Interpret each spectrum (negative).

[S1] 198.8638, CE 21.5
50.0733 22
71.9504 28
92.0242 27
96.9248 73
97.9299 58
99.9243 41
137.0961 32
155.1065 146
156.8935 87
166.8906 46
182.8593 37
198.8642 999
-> Reads as inorganic or metal-containing ion. Eluted at 13.8 min.

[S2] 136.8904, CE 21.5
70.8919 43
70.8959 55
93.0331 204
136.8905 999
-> Reads as inorganic or metal-containing ion. A better scan would help confirm this. Eluted at 13.8 min.

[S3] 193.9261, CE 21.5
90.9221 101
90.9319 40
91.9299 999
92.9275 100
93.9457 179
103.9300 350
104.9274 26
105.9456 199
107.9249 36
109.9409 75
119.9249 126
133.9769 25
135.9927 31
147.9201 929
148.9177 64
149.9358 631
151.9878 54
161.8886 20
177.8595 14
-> Reads as inorganic or metal-containing ion. Eluted at 13.8 min.

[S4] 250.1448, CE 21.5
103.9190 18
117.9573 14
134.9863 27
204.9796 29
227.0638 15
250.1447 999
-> Reads as inorganic or metal-containing ion. A better scan would help confirm this. Eluted at 13.8 min.

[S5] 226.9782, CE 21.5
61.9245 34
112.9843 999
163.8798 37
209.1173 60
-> Reads as inorganic or metal-containing ion. Eluted at 13.8 min.

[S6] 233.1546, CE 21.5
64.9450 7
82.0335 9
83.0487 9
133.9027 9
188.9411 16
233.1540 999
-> Ion formula probably C15H21O2-. A better scan would help confirm this. Eluted at 13.8 min.

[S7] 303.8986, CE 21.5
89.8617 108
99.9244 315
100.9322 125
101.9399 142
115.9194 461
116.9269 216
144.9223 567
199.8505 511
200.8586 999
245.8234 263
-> Reads as inorganic or metal-containing ion. Eluted at 13.8 min.

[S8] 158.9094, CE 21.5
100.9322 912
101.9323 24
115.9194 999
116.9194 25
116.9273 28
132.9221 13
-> Reads as inorganic or metal-containing ion. The spectrum may be mixed. Eluted at 13.8 min.

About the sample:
Source: Solanum lycopersicum
MS platform: Thermo Q Exactive Plus Orbitrap
Extract: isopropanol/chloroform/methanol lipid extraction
Strain: Moneymaker
Material: roots
Treatment: control (no waterlogging)
Method: C30 reversed phase, negative mode
Sample: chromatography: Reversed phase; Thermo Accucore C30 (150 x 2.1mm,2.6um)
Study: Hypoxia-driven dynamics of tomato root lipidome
